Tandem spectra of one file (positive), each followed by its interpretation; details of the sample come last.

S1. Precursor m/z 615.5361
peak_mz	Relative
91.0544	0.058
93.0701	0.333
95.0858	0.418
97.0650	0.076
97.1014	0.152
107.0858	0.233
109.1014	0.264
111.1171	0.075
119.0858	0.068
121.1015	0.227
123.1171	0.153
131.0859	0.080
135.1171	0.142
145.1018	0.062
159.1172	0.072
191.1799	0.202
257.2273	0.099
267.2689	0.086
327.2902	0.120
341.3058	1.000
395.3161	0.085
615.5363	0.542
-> Tentative composition C40H71O4+. Class: Glycerolipids. Confidence 0.87. Retention 17.8 min.

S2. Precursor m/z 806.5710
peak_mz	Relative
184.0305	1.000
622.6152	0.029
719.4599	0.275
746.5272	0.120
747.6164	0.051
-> Likely the lipid PC 38:6 (C46H80NO8P, [M+H]+). Confidence 0.72. Retention 17.8 min.

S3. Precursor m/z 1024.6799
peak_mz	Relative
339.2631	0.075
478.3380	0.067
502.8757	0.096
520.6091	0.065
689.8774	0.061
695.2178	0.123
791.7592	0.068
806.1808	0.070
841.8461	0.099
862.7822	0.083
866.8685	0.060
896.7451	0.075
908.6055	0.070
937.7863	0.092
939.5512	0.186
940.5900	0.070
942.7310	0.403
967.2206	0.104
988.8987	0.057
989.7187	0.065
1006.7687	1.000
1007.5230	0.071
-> Tentative composition C52H98NO18+. This scan alone may not settle the call. Much of the strong signal is not assigned to this ion. Retention 17.9 min.

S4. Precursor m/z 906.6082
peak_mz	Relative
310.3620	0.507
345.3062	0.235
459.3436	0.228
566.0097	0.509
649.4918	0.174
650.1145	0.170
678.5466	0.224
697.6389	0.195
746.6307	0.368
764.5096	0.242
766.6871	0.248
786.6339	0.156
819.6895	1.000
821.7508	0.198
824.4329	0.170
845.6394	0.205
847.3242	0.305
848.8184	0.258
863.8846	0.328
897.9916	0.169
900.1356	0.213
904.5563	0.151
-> Tentative composition C47H89NO13P+. This scan alone may not settle the call. Much of the strong signal is not assigned to this ion. Retention 18.0 min.

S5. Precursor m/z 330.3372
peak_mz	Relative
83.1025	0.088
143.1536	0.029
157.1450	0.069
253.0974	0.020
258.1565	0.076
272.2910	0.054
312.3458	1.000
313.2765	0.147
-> Tentative composition C20H44NO2+. Much of the strong signal is not assigned to this ion. Retention 18.0 min.

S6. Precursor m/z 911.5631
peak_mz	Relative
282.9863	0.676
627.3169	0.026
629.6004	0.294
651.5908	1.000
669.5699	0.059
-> C47H85NaO13P+; most likely C47H85O13P as [M+Na]+. No structure assigned. This scan alone may not settle the call. Confidence 0.76. Retention 18.1 min.

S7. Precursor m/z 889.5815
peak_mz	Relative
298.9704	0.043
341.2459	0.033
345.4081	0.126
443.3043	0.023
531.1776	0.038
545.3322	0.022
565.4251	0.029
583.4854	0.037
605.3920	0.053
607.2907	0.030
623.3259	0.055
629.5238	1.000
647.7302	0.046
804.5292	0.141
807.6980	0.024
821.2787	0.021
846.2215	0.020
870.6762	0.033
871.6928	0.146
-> Tentatively the lipid PI 38:3 (C47H85O13P, [M+H]+). This scan alone may not settle the call. Confidence 0.69. Retention 18.1 min.

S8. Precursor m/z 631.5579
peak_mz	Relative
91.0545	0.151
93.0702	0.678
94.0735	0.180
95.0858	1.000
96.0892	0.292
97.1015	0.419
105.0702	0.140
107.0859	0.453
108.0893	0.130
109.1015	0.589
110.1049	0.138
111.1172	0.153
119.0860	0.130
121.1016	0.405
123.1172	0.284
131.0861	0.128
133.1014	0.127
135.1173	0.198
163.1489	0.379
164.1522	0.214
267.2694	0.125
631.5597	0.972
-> By mass alone: 109.1015 C8H13+, 107.0859 C8H11+, 97.1015 C7H13+, 95.0858 C7H11+, 93.0702 C7H9+. Formula candidates: C43H71N2O+, score 0.10. Retention 18.1 min.

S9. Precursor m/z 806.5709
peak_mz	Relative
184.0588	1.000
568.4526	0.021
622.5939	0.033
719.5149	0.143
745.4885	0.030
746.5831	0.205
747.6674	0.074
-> Tentative composition C46H81NO8P+. Retention 18.2 min.

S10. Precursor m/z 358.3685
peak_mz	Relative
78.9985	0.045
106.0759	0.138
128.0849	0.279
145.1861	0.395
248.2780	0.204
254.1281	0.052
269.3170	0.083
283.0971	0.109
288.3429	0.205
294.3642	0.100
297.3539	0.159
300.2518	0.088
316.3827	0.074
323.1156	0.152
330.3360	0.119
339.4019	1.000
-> Tentative composition C22H48NO2+. Retention 18.3 min.

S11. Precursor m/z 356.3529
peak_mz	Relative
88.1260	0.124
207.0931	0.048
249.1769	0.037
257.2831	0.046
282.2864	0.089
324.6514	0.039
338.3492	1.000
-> Tentative composition C22H46NO2+. Much of the strong signal is not assigned to this ion. Retention 18.3 min.

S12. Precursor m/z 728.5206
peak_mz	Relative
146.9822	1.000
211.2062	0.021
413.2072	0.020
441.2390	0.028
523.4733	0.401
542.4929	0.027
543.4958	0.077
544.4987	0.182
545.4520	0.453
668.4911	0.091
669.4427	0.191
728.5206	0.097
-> C38H76NNaO8P+; most likely C38H76NO8P as [M+Na]+. No structure assigned. Confidence 0.89. Retention 18.5 min.

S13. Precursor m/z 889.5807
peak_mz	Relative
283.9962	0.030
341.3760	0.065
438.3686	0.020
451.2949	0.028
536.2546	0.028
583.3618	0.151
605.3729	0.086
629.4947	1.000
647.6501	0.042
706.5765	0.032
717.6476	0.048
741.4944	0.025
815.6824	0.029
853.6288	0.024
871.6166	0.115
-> Tentative composition C47H86O13P+. This scan alone may not settle the call. Retention 18.7 min.

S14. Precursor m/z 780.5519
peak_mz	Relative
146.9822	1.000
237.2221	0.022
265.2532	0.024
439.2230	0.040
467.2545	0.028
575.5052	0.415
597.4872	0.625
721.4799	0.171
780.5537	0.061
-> Mass differences fit C3H9N to 721.4799. C42H80NNaO8P+; most likely C42H80NO8P as [M+Na]+. No structure assigned. Class: Glycerophospholipids. Confidence 0.83. Retention 18.8 min.

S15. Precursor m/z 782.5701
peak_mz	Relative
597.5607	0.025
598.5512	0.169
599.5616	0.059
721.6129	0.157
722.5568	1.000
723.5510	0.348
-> Tentative composition C44H81NO8P+. Retention 18.8 min.

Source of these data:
Organism or sample type: Homo sapiens
Acquired on: LTQ Orbitrap Velos
Sample metadata: strain: HEK293T; time: 48 h; treatment: empty vector control (PLVX); material: cells
Data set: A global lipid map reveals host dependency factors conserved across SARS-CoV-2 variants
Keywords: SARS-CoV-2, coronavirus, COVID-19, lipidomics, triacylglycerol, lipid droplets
